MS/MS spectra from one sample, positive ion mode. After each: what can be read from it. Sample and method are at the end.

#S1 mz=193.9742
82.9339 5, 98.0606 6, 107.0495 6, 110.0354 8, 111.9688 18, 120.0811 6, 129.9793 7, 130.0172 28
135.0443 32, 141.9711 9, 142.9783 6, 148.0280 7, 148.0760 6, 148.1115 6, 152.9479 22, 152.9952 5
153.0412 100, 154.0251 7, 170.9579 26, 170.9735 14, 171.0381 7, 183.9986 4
No formula scored well. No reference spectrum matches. Observed at 413 s.

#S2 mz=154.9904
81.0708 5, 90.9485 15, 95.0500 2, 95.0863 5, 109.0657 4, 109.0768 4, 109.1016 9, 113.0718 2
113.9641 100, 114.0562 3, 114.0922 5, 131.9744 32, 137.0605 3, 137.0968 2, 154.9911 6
Reads as iron adduct ion (FeC4H7N2O+). (p = 0.92). Observed at 407 s.

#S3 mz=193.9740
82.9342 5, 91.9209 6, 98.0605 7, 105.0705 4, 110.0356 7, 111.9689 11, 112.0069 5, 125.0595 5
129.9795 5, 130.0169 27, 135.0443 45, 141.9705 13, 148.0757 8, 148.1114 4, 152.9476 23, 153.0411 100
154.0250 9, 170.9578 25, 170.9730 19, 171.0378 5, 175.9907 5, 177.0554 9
No formula scored well. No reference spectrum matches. Observed at 419 s.

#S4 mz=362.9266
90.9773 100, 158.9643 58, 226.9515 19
Reads as inorganic or metal-containing ion. (p = 0.80). Observed at 422 s.

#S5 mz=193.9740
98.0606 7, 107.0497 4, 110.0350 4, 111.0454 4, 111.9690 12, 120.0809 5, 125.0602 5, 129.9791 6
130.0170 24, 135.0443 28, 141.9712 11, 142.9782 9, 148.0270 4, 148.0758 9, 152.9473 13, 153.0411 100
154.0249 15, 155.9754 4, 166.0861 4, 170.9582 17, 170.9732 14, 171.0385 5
Reads as inorganic or metal-containing ion. This scan alone may not settle the call. (p = 0.78). Observed at 434 s.

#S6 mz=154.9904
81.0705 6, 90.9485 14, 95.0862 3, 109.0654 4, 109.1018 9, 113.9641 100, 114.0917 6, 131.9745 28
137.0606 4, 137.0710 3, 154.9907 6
Reads as iron adduct ion (FeC4H7N2O+). (p = 0.92). Observed at 437 s.

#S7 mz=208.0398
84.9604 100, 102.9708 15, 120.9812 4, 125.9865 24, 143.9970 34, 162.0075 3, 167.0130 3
Reads as calcium adduct ion (CaC7H10N3O2+). (p = 0.80). Observed at 429 s.

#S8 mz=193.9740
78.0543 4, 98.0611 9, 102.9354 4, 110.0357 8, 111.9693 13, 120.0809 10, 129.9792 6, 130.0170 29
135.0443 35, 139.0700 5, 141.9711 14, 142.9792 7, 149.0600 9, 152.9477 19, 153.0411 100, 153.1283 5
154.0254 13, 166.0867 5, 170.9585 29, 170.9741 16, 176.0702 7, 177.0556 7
No formula scored well. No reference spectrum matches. Observed at 429 s.

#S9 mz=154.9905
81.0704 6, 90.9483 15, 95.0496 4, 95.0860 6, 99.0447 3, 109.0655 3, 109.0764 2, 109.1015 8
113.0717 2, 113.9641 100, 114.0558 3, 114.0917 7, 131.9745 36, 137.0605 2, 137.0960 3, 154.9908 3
Reads as iron adduct ion (FeC4H7N2O+). (p = 0.92). Observed at 426 s.

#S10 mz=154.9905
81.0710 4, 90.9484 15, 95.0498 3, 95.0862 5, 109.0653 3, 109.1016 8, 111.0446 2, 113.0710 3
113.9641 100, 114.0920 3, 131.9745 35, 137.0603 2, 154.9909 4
Reads as iron adduct ion (FeC4H7N2O+). (p = 0.92). Observed at 432 s.

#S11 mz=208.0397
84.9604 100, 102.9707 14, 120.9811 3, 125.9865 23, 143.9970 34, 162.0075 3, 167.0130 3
Reads as calcium adduct ion (CaC7H10N3O2+). (p = 0.80). Observed at 407 s.

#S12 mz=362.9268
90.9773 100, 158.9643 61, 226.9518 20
Reads as inorganic or metal-containing ion. (p = 0.80). Observed at 417 s.

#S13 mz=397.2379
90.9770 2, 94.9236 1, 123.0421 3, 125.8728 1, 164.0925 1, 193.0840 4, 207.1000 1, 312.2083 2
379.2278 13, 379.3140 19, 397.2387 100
Mass differences fit H2O to 379.2278. Small ions: 164.0925 C6H14NO4+. No formula scored well. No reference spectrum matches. Observed at 420 s.

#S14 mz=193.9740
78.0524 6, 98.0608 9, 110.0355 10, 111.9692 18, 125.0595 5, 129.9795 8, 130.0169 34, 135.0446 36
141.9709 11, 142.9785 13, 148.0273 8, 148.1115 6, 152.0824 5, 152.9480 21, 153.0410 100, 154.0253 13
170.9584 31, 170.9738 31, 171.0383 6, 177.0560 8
No formula scored well. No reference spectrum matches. Observed at 424 s.

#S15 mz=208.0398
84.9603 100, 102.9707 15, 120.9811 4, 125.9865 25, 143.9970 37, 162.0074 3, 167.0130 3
Reads as calcium adduct ion (CaC7H10N3O2+). (p = 0.80). Observed at 418 s.

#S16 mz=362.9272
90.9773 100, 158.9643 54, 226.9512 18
Reads as inorganic or metal-containing ion. (p = 0.80). Observed at 427 s.

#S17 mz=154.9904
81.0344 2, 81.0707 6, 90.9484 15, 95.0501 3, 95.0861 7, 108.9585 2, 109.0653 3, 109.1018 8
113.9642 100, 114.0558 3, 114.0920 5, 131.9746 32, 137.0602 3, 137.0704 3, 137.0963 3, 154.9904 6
Reads as iron adduct ion (FeC4H7N2O+). (p = 0.92). Observed at 412 s.

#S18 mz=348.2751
81.0706 8 = C6H9+, 85.1019 6 = C6H13+, 93.0706 5 = C7H9+, 95.0862 10 = C7H11+, 99.0812 6 = C6H11O+, 107.0862 4, 113.0966 10 = C7H13O+, 121.1015 13 = C9H13+
139.1120 13 = C9H15O+, 147.1172 6 = C11H15+, 151.1124 4 = C10H15O+, 155.1070 4, 165.1277 6 = C11H17O+, 167.1073 3, 183.1386 5 = C11H19O2+, 185.1172 4
203.1279 11 = C10H19O4+, 259.2054 3, 277.2165 38 = C18H29O2+ (H9NO3 lost), 279.0907 6, 295.2270 100 = C18H31O3+ (2 H2O + NH3 lost), 297.1013 4
Tentatively the lipid FA 18:1;O3 (C18H34O5, [M+NH4]+). (p = 0.57). Observed at 410 s.

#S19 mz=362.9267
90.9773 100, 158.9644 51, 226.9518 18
Reads as salt cluster ion (C5H5O10Na6+). (p = 0.94). Observed at 433 s.

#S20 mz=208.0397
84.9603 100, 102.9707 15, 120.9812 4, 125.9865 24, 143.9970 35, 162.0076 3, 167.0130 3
Reads as calcium adduct ion (CaC7H10N3O2+). (p = 0.80). Observed at 423 s.

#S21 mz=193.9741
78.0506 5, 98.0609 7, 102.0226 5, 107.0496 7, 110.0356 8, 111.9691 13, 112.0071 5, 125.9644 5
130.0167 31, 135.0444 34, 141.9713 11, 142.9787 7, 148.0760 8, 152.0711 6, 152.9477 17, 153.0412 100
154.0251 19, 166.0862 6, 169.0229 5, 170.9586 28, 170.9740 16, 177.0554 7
No formula scored well. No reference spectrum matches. Observed at 408 s.

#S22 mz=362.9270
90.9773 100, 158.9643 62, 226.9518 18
Reads as salt cluster ion (C5H5O10Na6+). (p = 0.94). Observed at 439 s.

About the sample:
Acquired on: Q Exactive
Sample: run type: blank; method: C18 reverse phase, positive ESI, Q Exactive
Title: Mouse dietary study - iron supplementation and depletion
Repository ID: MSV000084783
